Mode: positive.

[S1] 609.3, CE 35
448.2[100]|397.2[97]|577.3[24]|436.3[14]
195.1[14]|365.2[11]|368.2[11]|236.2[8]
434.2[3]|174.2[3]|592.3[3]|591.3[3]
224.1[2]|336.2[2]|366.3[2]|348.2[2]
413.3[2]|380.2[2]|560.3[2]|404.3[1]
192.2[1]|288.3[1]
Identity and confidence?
Tentative composition C33H41N2O9+. This spectrum alone may not be enough to confirm it. Confidence 0.74. Retention 26.0 min.
Ranked candidates for C33H40N2O9 [M+H]+: Reserpine, COC(=O)C1C2CC3c4[nH]c5cc(OC)ccc5c4CCN3CC2CC(OC(=O)c2cc(OC)c(OC)c(OC)c2)C1OC (51%); Methoserpidine, COC(=O)C1C2CC3c4[nH]c5ccc(OC)cc5c4CCN3CC2CC(OC(=O)c2cc(OC)c(OC)c(OC)c2)C1OC (6%); none of these (43%)

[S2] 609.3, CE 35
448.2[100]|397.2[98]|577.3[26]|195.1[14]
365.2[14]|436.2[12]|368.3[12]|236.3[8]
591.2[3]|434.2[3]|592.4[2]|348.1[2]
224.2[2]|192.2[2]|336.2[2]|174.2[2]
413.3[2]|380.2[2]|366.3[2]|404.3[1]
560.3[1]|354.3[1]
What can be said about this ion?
Tentative composition C33H41N2O9+. This spectrum alone may not be enough to confirm it. Confidence 0.68. Retention 26.0 min.
Ranked candidates for C33H40N2O9 [M+H]+: Reserpine, COC(=O)C1C2CC3c4[nH]c5cc(OC)ccc5c4CCN3CC2CC(OC(=O)c2cc(OC)c(OC)c(OC)c2)C1OC (51%); Methoserpidine, COC(=O)C1C2CC3c4[nH]c5ccc(OC)cc5c4CCN3CC2CC(OC(=O)c2cc(OC)c(OC)c(OC)c2)C1OC (6%); none of these (43%)

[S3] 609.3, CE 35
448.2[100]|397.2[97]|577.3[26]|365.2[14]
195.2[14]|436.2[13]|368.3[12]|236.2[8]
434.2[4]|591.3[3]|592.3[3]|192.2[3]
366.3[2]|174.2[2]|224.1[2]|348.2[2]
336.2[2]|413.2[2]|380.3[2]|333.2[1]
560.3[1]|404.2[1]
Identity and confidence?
[M+H]+ of C33H40N2O9; best candidate, uncertain: Reserpine, COC(=O)C1C2CC3c4[nH]c5cc(OC)ccc5c4CCN3CC2CC(OC(=O)c2cc(OC)c(OC)c(OC)c2)C1OC. This spectrum alone may not be enough to confirm it. Confidence 0.51. Retention 26.0 min.
Ranked candidates for C33H40N2O9 [M+H]+: Reserpine, COC(=O)C1C2CC3c4[nH]c5cc(OC)ccc5c4CCN3CC2CC(OC(=O)c2cc(OC)c(OC)c(OC)c2)C1OC (51%); Methoserpidine, COC(=O)C1C2CC3c4[nH]c5ccc(OC)cc5c4CCN3CC2CC(OC(=O)c2cc(OC)c(OC)c(OC)c2)C1OC (7%); none of these (42%)

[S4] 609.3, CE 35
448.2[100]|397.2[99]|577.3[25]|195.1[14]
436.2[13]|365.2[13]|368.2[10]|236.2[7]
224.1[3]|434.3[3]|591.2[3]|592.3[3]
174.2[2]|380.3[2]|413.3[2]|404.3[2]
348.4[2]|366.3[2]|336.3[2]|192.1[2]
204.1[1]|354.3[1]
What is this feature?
Tentative composition C33H41N2O9+. This spectrum alone may not be enough to confirm it. Confidence 0.74. Retention 26.1 min.
Ranked candidates for C33H40N2O9 [M+H]+: Reserpine, COC(=O)C1C2CC3c4[nH]c5cc(OC)ccc5c4CCN3CC2CC(OC(=O)c2cc(OC)c(OC)c(OC)c2)C1OC (51%); Methoserpidine, COC(=O)C1C2CC3c4[nH]c5ccc(OC)cc5c4CCN3CC2CC(OC(=O)c2cc(OC)c(OC)c(OC)c2)C1OC (6%); none of these (43%)

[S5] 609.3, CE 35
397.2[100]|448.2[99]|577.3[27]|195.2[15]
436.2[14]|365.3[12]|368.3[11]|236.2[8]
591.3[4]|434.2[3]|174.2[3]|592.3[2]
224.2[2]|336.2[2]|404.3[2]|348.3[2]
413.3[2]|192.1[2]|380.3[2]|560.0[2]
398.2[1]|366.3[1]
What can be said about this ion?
Tentative composition C33H41N2O9+. This spectrum alone may not be enough to confirm it. Retention 26.4 min.

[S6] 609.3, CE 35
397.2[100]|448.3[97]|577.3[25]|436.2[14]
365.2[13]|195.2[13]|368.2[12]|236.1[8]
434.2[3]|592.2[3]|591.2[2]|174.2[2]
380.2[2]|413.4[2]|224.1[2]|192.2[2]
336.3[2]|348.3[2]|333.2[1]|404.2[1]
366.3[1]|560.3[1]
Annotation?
Tentative composition C33H41N2O9+. This spectrum alone may not be enough to confirm it. Retention 26.4 min.

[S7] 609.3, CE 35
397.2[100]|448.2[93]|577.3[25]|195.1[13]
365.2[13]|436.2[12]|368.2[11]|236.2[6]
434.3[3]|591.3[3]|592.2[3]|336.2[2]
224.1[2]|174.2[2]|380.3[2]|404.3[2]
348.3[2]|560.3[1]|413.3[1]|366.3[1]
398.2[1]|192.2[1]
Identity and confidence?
Tentative composition C33H41N2O9+. This spectrum alone may not be enough to confirm it. Confidence 0.68. Retention 26.5 min.
Ranked candidates for C33H40N2O9 [M+H]+: Reserpine, COC(=O)C1C2CC3c4[nH]c5cc(OC)ccc5c4CCN3CC2CC(OC(=O)c2cc(OC)c(OC)c(OC)c2)C1OC (51%); Methoserpidine, COC(=O)C1C2CC3c4[nH]c5ccc(OC)cc5c4CCN3CC2CC(OC(=O)c2cc(OC)c(OC)c(OC)c2)C1OC (6%); none of these (43%)

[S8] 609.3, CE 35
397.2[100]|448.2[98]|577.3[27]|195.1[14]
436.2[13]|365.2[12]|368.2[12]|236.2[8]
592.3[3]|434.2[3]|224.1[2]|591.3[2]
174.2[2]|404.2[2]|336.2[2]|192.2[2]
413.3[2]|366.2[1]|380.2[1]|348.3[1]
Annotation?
Tentatively Reserpine, COC(=O)C1C2CC3c4[nH]c5cc(OC)ccc5c4CCN3CC2CC(OC(=O)c2cc(OC)c(OC)c(OC)c2)C1OC or a related isomer (C33H40N2O9, [M+H]+). This spectrum alone may not be enough to confirm it. Confidence 0.52. Retention 26.5 min.
Ranked candidates for C33H40N2O9 [M+H]+: Reserpine, COC(=O)C1C2CC3c4[nH]c5cc(OC)ccc5c4CCN3CC2CC(OC(=O)c2cc(OC)c(OC)c(OC)c2)C1OC (44%); Methoserpidine, COC(=O)C1C2CC3c4[nH]c5ccc(OC)cc5c4CCN3CC2CC(OC(=O)c2cc(OC)c(OC)c(OC)c2)C1OC (5%); none of these (51%)

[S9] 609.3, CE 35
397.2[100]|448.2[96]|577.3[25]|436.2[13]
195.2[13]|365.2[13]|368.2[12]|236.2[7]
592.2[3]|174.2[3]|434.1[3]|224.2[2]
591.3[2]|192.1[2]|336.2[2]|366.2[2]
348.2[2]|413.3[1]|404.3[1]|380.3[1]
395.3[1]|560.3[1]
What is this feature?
Tentative composition C33H41N2O9+. This spectrum alone may not be enough to confirm it. Confidence 0.74. Retention 26.5 min.
Ranked candidates for C33H40N2O9 [M+H]+: Reserpine, COC(=O)C1C2CC3c4[nH]c5cc(OC)ccc5c4CCN3CC2CC(OC(=O)c2cc(OC)c(OC)c(OC)c2)C1OC (51%); Methoserpidine, COC(=O)C1C2CC3c4[nH]c5ccc(OC)cc5c4CCN3CC2CC(OC(=O)c2cc(OC)c(OC)c(OC)c2)C1OC (6%); none of these (43%)

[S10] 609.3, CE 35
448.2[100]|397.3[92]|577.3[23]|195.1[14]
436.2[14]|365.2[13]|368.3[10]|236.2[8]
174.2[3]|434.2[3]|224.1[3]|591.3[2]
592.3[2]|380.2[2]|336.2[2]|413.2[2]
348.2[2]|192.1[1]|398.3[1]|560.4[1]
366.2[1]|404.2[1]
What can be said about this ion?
Tentative composition C33H41N2O9+. This spectrum alone may not be enough to confirm it. Retention 26.6 min.

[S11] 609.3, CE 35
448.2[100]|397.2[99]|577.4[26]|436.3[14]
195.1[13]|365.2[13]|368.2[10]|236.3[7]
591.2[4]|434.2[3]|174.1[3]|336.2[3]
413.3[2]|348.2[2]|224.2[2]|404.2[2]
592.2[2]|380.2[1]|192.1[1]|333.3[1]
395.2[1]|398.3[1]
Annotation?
Tentative composition C33H41N2O9+. This spectrum alone may not be enough to confirm it. Confidence 0.74. Retention 26.6 min.
Ranked candidates for C33H40N2O9 [M+H]+: Reserpine, COC(=O)C1C2CC3c4[nH]c5cc(OC)ccc5c4CCN3CC2CC(OC(=O)c2cc(OC)c(OC)c(OC)c2)C1OC (51%); Methoserpidine, COC(=O)C1C2CC3c4[nH]c5ccc(OC)cc5c4CCN3CC2CC(OC(=O)c2cc(OC)c(OC)c(OC)c2)C1OC (6%); none of these (43%)

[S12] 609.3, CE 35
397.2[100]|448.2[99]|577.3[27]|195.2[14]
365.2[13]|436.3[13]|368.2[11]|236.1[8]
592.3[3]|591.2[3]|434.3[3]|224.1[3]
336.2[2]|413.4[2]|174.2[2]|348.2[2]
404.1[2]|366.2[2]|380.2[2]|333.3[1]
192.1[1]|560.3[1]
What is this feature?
Tentatively Reserpine, COC(=O)C1C2CC3c4[nH]c5cc(OC)ccc5c4CCN3CC2CC(OC(=O)c2cc(OC)c(OC)c(OC)c2)C1OC or a related isomer (C33H40N2O9, [M+H]+). This spectrum alone may not be enough to confirm it. Confidence 0.54. Retention 26.6 min.
Ranked candidates for C33H40N2O9 [M+H]+: Reserpine, COC(=O)C1C2CC3c4[nH]c5cc(OC)ccc5c4CCN3CC2CC(OC(=O)c2cc(OC)c(OC)c(OC)c2)C1OC (44%); Methoserpidine, COC(=O)C1C2CC3c4[nH]c5ccc(OC)cc5c4CCN3CC2CC(OC(=O)c2cc(OC)c(OC)c(OC)c2)C1OC (5%); none of these (51%)

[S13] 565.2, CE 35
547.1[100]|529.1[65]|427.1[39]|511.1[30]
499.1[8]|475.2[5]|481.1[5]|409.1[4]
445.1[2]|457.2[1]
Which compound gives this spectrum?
Tentative composition C26H29O14+. This spectrum alone may not be enough to confirm it. Retention 26.8 min.

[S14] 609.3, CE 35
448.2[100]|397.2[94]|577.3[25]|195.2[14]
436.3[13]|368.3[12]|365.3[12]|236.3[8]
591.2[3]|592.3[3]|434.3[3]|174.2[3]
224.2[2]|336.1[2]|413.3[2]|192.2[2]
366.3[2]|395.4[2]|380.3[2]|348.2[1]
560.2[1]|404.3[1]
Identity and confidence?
[M+H]+ of C33H40N2O9; best candidate, uncertain: Reserpine, COC(=O)C1C2CC3c4[nH]c5cc(OC)ccc5c4CCN3CC2CC(OC(=O)c2cc(OC)c(OC)c(OC)c2)C1OC. This spectrum alone may not be enough to confirm it. Confidence 0.51. Retention 26.8 min.
Ranked candidates for C33H40N2O9 [M+H]+: Reserpine, COC(=O)C1C2CC3c4[nH]c5cc(OC)ccc5c4CCN3CC2CC(OC(=O)c2cc(OC)c(OC)c(OC)c2)C1OC (51%); Methoserpidine, COC(=O)C1C2CC3c4[nH]c5ccc(OC)cc5c4CCN3CC2CC(OC(=O)c2cc(OC)c(OC)c(OC)c2)C1OC (7%); none of these (42%)

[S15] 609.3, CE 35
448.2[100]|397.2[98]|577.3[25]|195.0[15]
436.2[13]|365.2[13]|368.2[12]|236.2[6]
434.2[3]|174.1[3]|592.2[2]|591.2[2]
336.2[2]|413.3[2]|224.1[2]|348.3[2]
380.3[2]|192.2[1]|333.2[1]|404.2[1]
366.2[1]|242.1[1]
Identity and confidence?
Tentative composition C33H41N2O9+. This spectrum alone may not be enough to confirm it. Retention 26.9 min.

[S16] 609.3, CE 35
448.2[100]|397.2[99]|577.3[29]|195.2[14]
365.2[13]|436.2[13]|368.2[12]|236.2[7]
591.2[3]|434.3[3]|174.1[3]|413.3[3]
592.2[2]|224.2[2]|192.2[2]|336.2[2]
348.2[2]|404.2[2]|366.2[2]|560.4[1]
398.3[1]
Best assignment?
Tentative composition C33H41N2O9+. This spectrum alone may not be enough to confirm it. Confidence 0.67. Retention 26.9 min.
Ranked candidates for C33H40N2O9 [M+H]+: Reserpine, COC(=O)C1C2CC3c4[nH]c5cc(OC)ccc5c4CCN3CC2CC(OC(=O)c2cc(OC)c(OC)c(OC)c2)C1OC (51%); Methoserpidine, COC(=O)C1C2CC3c4[nH]c5ccc(OC)cc5c4CCN3CC2CC(OC(=O)c2cc(OC)c(OC)c(OC)c2)C1OC (6%); none of these (43%)

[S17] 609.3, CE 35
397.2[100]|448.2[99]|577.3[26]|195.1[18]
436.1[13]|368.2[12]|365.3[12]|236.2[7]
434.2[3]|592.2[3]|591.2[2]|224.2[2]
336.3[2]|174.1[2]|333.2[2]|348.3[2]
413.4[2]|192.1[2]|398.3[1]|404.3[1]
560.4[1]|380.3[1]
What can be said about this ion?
Tentatively Reserpine, COC(=O)C1C2CC3c4[nH]c5cc(OC)ccc5c4CCN3CC2CC(OC(=O)c2cc(OC)c(OC)c(OC)c2)C1OC or a related isomer (C33H40N2O9, [M+H]+). This spectrum alone may not be enough to confirm it. Confidence 0.54. Retention 27.0 min.
Ranked candidates for C33H40N2O9 [M+H]+: Reserpine, COC(=O)C1C2CC3c4[nH]c5cc(OC)ccc5c4CCN3CC2CC(OC(=O)c2cc(OC)c(OC)c(OC)c2)C1OC (44%); Methoserpidine, COC(=O)C1C2CC3c4[nH]c5ccc(OC)cc5c4CCN3CC2CC(OC(=O)c2cc(OC)c(OC)c(OC)c2)C1OC (5%); none of these (51%)

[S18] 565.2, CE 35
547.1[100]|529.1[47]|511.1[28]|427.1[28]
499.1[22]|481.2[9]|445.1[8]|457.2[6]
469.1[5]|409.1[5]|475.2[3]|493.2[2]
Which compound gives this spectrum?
Tentative composition C26H29O14+. This spectrum alone may not be enough to confirm it. Retention 27.2 min.

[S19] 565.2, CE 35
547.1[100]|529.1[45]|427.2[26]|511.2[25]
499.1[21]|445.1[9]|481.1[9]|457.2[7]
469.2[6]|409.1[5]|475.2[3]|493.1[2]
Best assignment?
Tentative composition C26H29O14+. This spectrum alone may not be enough to confirm it. Retention 27.2 min.

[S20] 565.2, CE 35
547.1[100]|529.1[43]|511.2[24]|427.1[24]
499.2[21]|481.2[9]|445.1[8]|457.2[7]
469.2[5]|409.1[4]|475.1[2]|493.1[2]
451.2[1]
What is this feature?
Tentative composition C26H29O14+. This spectrum alone may not be enough to confirm it. Retention 27.2 min.

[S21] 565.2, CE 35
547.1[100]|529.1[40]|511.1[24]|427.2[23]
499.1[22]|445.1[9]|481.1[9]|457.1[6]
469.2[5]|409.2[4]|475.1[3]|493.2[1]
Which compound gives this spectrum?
Tentative composition C26H29O14+. This spectrum alone may not be enough to confirm it. Retention 27.3 min.

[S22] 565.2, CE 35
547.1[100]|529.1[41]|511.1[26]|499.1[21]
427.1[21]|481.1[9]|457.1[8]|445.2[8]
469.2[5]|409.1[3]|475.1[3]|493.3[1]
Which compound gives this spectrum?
Tentative composition C26H29O14+. This spectrum alone may not be enough to confirm it. Retention 27.3 min.

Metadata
Listed for the study as a whole: Glycyrrhiza glabra, Glycyrrhiza pallidiflora, Glycyrrhiza uralensis
Acquired on: LTQ-FT (Thermo Fisher Scientific)
Sample metadata: tissue: leaf; isolate: KDRI2022_SE34_GU0001; organism: Glycyrrhiza uralensis
Dataset: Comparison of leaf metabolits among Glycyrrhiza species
